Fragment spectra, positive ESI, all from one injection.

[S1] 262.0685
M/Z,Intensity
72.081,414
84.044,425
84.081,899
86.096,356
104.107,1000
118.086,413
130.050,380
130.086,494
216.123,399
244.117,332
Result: Ion formula probably C8H17KNO6+. Another ion of the same compound would help confirm this. Estimated probability 0.69. Eluted at 0.3 min.
Assigned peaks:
  72.081 = C4H10N+
  84.044 = C4H6NO+
  84.081 = C5H10N+
  86.096 = C5H12N+
  104.107 = C5H14NO+
  118.086 = C5H12NO2+
  130.050 = C5H8NO3+
  130.086 = C6H12NO2+

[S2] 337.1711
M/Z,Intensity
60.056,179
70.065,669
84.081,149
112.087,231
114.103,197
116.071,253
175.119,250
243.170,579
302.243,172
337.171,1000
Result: Ion C12H25N4O7+, likely [M+H]+ of C12H24N4O7; structure open. Estimated probability 0.73. Eluted at 0.3 min.
Assigned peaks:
  70.065 = C4H8N+
  84.081 = C5H10N+
  112.087 = C5H10N3+
  114.103 = C5H12N3+
  116.071 = C5H10NO2+
  175.119 = C6H15N4O2+
  337.171 = C12H25N4O7+ (precursor)

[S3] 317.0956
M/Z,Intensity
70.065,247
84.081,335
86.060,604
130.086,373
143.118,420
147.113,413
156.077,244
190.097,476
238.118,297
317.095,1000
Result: Ion C10H18N2NaO8+, likely [M+Na]+ of C10H18N2O8; structure open. A better scan would help confirm this. Estimated probability 0.86. Eluted at 0.3 min.
Ranked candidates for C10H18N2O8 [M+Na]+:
  NC(=O)CC(NC(C=O)C(O)C(O)C(O)CO)C(=O)O (in silico): 0.07
  NC(=O)CC(NC1OC(CO)C(O)C(O)C1O)C(=O)O: 0.05
  NC(=O)CC(N=CC(O)C(O)C(O)C(O)CO)C(=O)O: 0.04
  NC(=O)CC(NC1(CO)OC(CO)C(O)C1O)C(=O)O: 0.03
  NC(CC(=O)NC1OC(CO)C(O)C(O)C1O)C(=O)O: 0.03
  other: 0.78
Assigned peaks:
  70.065 = C4H8N+
  84.081 = C5H10N+
  86.060 = C4H8NO+
  130.086 = C6H12NO2+
  143.118 = C7H15N2O+
  147.113 = C6H15N2O2+
  317.095 = C10H18N2NaO8+ (precursor)

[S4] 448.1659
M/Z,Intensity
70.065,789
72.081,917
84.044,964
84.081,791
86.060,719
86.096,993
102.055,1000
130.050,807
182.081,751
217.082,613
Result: Fragments with one fitting formula: 130.050 C5H8NO3+, 102.055 C4H8NO2+, 86.096 C5H12N+, 86.060 C4H8NO+, 84.081 C5H10N+, 84.044 C4H6NO+, 72.081 C4H10N+, 70.065 C4H8N+. Commonly read as 86.096 (leucine or isoleucine immonium), 84.081 (lysine or pipecolate immonium), 84.044 (glutamate or glutamine fragment), though other structures fit. No formula scored well. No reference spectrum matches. Eluted at 0.4 min.

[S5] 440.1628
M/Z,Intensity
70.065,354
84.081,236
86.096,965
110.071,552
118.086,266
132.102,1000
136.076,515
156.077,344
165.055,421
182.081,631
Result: Ion formula probably C17H27N3NaO9+. Another ion of the same compound would help confirm this. Estimated probability 0.67. Eluted at 0.4 min.
Assigned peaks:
  70.065 = C4H8N+
  84.081 = C5H10N+
  86.096 = C5H12N+
  110.071 = C5H8N3+
  118.086 = C5H12NO2+
  132.102 = C6H14NO2+
  136.076 = C8H10NO+
  156.077 = C6H10N3O2+
  165.055 = C9H9O3+
  182.081 = C9H12NO3+

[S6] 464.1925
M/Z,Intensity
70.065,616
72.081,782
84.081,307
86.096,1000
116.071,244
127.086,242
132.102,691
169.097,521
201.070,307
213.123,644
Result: Fragments with one fitting formula: 132.102 C6H14NO2+, 116.071 C5H10NO2+, 86.096 C5H12N+, 84.081 C5H10N+, 72.081 C4H10N+, 70.065 C4H8N+. Commonly read as 86.096 (leucine or isoleucine immonium), 84.081 (lysine or pipecolate immonium), 70.065 (proline immonium), though other structures fit. No formula scored well. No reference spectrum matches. Eluted at 0.4 min.

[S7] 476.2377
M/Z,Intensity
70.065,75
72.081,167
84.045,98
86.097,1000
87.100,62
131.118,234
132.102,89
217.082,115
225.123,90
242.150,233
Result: Fragments with one fitting formula: 132.102 C6H14NO2+, 131.118 C6H15N2O+, 86.097 C5H12N+, 84.045 C4H6NO+, 72.081 C4H10N+, 70.065 C4H8N+. Commonly read as 86.097 (leucine or isoleucine immonium), though other structures fit. Tentative formulas, best first: C24H34N3O7+ 0.09. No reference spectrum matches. Eluted at 0.4 min.

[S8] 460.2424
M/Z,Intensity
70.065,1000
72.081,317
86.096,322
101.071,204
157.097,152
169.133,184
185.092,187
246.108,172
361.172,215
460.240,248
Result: Fragments with one fitting formula: 157.097 C7H13N2O2+, 101.071 C4H9N2O+, 86.096 C5H12N+, 72.081 C4H10N+, 70.065 C4H8N+. Commonly read as 86.096 (leucine or isoleucine immonium), 70.065 (proline immonium), though other structures fit. No formula scored well. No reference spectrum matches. Eluted at 0.5 min.

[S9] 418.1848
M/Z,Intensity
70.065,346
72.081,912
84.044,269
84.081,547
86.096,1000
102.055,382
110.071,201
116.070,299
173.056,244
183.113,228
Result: Fragments with one fitting formula: 173.056 C6H9N2O4+, 116.070 C5H10NO2+, 110.071 C5H8N3+, 102.055 C4H8NO2+, 86.096 C5H12N+, 84.081 C5H10N+, 84.044 C4H6NO+, 72.081 C4H10N+, 70.065 C4H8N+. Commonly read as 110.071 (histidine immonium), 86.096 (leucine or isoleucine immonium), 84.081 (lysine or pipecolate immonium), though other structures fit. No formula scored well. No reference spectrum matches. Eluted at 0.5 min.

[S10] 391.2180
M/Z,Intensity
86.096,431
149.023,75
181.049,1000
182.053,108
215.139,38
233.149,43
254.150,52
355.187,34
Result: Ion formula probably C16H31N4O7+. Another ion of the same compound would help confirm this. Estimated probability 0.69. Eluted at 0.7 min.
Assigned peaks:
  86.096 = C5H12N+
  149.023 = C8H5O3+
  181.049 = C9H9O4+
  233.149 = C10H21N2O4+
  254.150 = C12H20N3O3+

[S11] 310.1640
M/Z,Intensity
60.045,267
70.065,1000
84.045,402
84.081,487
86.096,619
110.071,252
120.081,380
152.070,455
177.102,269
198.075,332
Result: Fragments with one fitting formula: 120.081 C8H10N+, 110.071 C5H8N3+, 86.096 C5H12N+, 84.081 C5H10N+, 84.045 C4H6NO+, 70.065 C4H8N+, 60.045 C2H6NO+. Commonly read as 120.081 (phenylalanine immonium), 110.071 (histidine immonium), 86.096 (leucine or isoleucine immonium), though other structures fit. Tentative formulas, best first: C16H24NO5+ 0.36. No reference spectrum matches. Eluted at 0.7 min.

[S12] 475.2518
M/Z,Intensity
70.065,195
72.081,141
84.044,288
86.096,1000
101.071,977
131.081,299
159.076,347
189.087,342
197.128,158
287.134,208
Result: Ion C19H35N6O8+, likely [M+H]+ of C19H34N6O8; structure open. Estimated probability 0.86. Eluted at 0.7 min.
Assigned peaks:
  70.065 = C4H8N+
  72.081 = C4H10N+
  84.044 = C4H6NO+
  86.096 = C5H12N+
  101.071 = C4H9N2O+
  131.081 = C5H11N2O2+
  159.076 = C6H11N2O3+
  189.087 = C7H13N2O4+
  197.128 = C10H17N2O2+
  287.134 = C11H19N4O5+

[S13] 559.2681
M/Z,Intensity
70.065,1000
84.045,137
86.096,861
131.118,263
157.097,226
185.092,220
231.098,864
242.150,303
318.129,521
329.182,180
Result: Fragments with one fitting formula: 157.097 C7H13N2O2+, 131.118 C6H15N2O+, 86.096 C5H12N+, 84.045 C4H6NO+, 70.065 C4H8N+. Commonly read as 86.096 (leucine or isoleucine immonium), 70.065 (proline immonium), though other structures fit. No formula scored well. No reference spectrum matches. Eluted at 0.8 min.

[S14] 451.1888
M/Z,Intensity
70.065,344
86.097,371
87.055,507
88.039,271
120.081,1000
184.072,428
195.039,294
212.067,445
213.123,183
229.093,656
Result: Fragments with one fitting formula: 120.081 C8H10N+, 88.039 C3H6NO2+, 87.055 C3H7N2O+, 86.097 C5H12N+, 70.065 C4H8N+. Commonly read as 120.081 (phenylalanine immonium), 70.065 (proline immonium), though other structures fit. No formula scored well. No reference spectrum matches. Eluted at 0.8 min.

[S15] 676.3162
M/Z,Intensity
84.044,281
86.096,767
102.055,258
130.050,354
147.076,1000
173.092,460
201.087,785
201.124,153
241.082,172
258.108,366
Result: Fragments with one fitting formula: 173.092 C7H13N2O3+, 147.076 C5H11N2O3+, 130.050 C5H8NO3+, 102.055 C4H8NO2+, 86.096 C5H12N+, 84.044 C4H6NO+. Commonly read as 86.096 (leucine or isoleucine immonium), 84.044 (glutamate or glutamine fragment), though other structures fit. No formula scored well. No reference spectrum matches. Eluted at 0.9 min.

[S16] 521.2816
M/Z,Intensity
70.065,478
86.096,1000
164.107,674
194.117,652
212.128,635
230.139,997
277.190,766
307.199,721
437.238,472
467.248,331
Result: Ion C22H41N4O10+, likely [M+H]+ of C22H40N4O10; structure open. Class: Carboxylic acids and derivatives. Estimated probability 0.89. Eluted at 0.9 min.
Assigned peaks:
  70.065 = C4H8N+
  86.096 = C5H12N+
  164.107 = C10H14NO+
  194.117 = C11H16NO2+
  212.128 = C11H18NO3+
  230.139 = C11H20NO4+
  277.190 = C16H25N2O2+
  467.248 = C22H35N4O7+

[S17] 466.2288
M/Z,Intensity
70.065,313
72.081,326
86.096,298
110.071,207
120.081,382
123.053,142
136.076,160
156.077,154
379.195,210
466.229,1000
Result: Fragments with one fitting formula: 136.076 C8H10NO+, 120.081 C8H10N+, 86.096 C5H12N+, 72.081 C4H10N+, 70.065 C4H8N+. Commonly read as 136.076 (tyrosine immonium), 120.081 (phenylalanine immonium), 86.096 (leucine or isoleucine immonium), though other structures fit. No formula scored well. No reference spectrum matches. Eluted at 0.9 min.

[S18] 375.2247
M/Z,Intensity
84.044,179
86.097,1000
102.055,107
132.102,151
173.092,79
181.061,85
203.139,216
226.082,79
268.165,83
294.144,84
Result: Fragments with one fitting formula: 173.092 C7H13N2O3+, 132.102 C6H14NO2+, 102.055 C4H8NO2+, 86.097 C5H12N+, 84.044 C4H6NO+. Commonly read as 86.097 (leucine or isoleucine immonium), 84.044 (glutamate or glutamine fragment), though other structures fit. No formula scored well. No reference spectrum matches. Eluted at 0.9 min.

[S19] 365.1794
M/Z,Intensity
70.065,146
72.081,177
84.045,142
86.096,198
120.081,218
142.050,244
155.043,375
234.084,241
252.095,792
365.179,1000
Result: Ion formula probably C15H26N4NaO5+. Estimated probability 0.58. Eluted at 1.1 min.
Ranked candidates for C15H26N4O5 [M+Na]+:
  Ile-Pro-Asn, CCC(C)C(N)C(=O)N1CCCC1C(=O)NC(CC(N)=O)C(=O)O: 0.14
  CC(C)CC(N)C(=O)N1CCCC1C(=O)NCC(=O)NCC(=O)O: 0.07
  Ile-Asn-Pro, CCC(C)C(N)C(=O)NC(CC(N)=O)C(=O)N1CCCC1C(=O)O: 0.06
  other: 0.73
Assigned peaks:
  70.065 = C4H8N+
  72.081 = C4H10N+
  84.045 = C4H6NO+
  86.096 = C5H12N+
  120.081 = C8H10N+
  142.050 = C6H8NO3+
  155.043 = C4H8N2NaO3+
  234.084 = C9H13N3NaO3+
  252.095 = C9H15N3NaO4+
  365.179 = C15H26N4NaO5+ (precursor)

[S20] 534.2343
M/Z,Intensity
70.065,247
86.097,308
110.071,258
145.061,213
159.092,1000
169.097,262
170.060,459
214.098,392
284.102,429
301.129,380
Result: Ion formula probably C28H32N5O6+. Estimated probability 0.82. Eluted at 1.1 min.
Assigned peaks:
  70.065 = C4H8N+
  86.097 = C5H12N+
  110.071 = C5H8N3+
  145.061 = C5H9N2O3+
  159.092 = C10H11N2+
  169.097 = C8H13N2O2+
  170.060 = C11H8NO+
  214.098 = C12H12N3O+
  284.102 = C15H14N3O3+
  301.129 = C15H17N4O3+

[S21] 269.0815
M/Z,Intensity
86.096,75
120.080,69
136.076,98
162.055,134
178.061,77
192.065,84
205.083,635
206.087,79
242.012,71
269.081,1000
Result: Fragments with one fitting formula: 136.076 C8H10NO+, 120.080 C8H10N+, 86.096 C5H12N+. Commonly read as 136.076 (tyrosine immonium), though other structures fit. No formula scored well. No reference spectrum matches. Eluted at 1.1 min.

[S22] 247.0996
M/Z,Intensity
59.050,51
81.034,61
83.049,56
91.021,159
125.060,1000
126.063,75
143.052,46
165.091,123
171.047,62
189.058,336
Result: Ion C11H19O4S+, likely [M+H]+ of C11H18O4S; structure open. Estimated probability 0.83. Eluted at 1.1 min.
Assigned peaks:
  59.050 = C3H7O+
  81.034 = C5H5O+
  83.049 = C5H7O+
  91.021 = C3H7OS+
  125.060 = C7H9O2+
  143.052 = C7H11OS+
  165.091 = C10H13O2+
  171.047 = C8H11O2S+
  189.058 = C8H13O3S+

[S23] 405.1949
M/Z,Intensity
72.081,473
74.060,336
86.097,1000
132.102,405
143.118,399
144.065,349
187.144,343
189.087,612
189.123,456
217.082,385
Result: Ion C16H29N4O8+, likely [M+H]+ of C16H28N4O8; structure open. Class: Polypeptides. Estimated probability 0.87. Eluted at 1.1 min.
Assigned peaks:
  72.081 = C4H10N+
  74.060 = C3H8NO+
  86.097 = C5H12N+
  132.102 = C6H14NO2+
  143.118 = C7H15N2O+
  144.065 = C6H10NO3+
  187.144 = C9H19N2O2+
  189.087 = C7H13N2O4+
  189.123 = C8H17N2O3+
  217.082 = C8H13N2O5+

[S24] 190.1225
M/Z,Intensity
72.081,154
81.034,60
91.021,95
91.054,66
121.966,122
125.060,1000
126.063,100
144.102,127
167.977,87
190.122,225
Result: Ion C12H16NO+, likely [M+H]+ of C12H15NO; structure open. Much of the strong signal is not assigned to this ion. Eluted at 1.1 min.

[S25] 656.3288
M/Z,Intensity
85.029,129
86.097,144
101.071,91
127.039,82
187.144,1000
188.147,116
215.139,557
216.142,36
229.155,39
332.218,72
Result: Fragments with one fitting formula: 127.039 C6H7O3+, 101.071 C4H9N2O+, 86.097 C5H12N+, 85.029 C4H5O2+. No formula scored well. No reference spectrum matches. Eluted at 1.2 min.

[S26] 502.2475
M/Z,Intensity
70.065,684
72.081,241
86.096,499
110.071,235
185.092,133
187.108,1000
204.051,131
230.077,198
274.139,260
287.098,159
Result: Fragments with one fitting formula: 110.071 C5H8N3+, 86.096 C5H12N+, 72.081 C4H10N+, 70.065 C4H8N+. Commonly read as 110.071 (histidine immonium), 86.096 (leucine or isoleucine immonium), 70.065 (proline immonium), though other structures fit. No formula scored well. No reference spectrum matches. Eluted at 1.2 min.

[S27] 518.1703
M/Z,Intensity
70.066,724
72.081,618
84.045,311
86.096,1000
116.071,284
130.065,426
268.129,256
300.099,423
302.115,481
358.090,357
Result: Fragments with one fitting formula: 130.065 C9H8N+, 116.071 C5H10NO2+, 86.096 C5H12N+, 84.045 C4H6NO+, 72.081 C4H10N+, 70.066 C4H8N+. Commonly read as 130.065 (indole methylene), 86.096 (leucine or isoleucine immonium), 84.045 (glutamate or glutamine fragment), though other structures fit. No formula scored well. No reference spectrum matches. Eluted at 1.2 min.

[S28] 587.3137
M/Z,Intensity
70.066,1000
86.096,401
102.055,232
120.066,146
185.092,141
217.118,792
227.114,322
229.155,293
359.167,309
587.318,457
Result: Fragments with one fitting formula: 120.066 C4H10NO3+, 102.055 C4H8NO2+, 86.096 C5H12N+, 70.066 C4H8N+. Commonly read as 86.096 (leucine or isoleucine immonium), 70.066 (proline immonium), though other structures fit. No formula scored well. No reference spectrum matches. Eluted at 1.2 min.

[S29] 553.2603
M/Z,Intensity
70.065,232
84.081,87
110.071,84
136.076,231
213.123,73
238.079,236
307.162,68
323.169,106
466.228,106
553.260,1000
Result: Ion C22H38N6NaO9+, likely [M+Na]+ of C22H38N6O9; structure open. Another ion of the same compound would help confirm this. Estimated probability 0.70. Eluted at 1.2 min.
Assigned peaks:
  70.065 = C4H8N+
  84.081 = C5H10N+
  110.071 = C5H8N3+
  136.076 = C8H10NO+
  213.123 = C10H17N2O3+
  238.079 = C8H13N3NaO4+
  553.260 = C22H38N6NaO9+ (precursor)

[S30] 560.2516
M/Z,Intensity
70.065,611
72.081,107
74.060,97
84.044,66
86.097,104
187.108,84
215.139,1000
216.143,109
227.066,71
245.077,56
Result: Fragments with one fitting formula: 86.097 C5H12N+, 84.044 C4H6NO+, 74.060 C3H8NO+, 72.081 C4H10N+, 70.065 C4H8N+. Commonly read as 70.065 (proline immonium), though other structures fit. No formula scored well. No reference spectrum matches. Eluted at 1.2 min.

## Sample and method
Species: Mus musculus
Mass spectrometer: Q Exactive
Study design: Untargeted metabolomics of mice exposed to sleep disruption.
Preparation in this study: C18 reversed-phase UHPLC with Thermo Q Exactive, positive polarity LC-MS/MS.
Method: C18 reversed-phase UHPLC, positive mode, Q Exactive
Strain: C57BL/6N
Treatment: sleep disruption (group not specified)
Title: ONR MouseStudy
Repository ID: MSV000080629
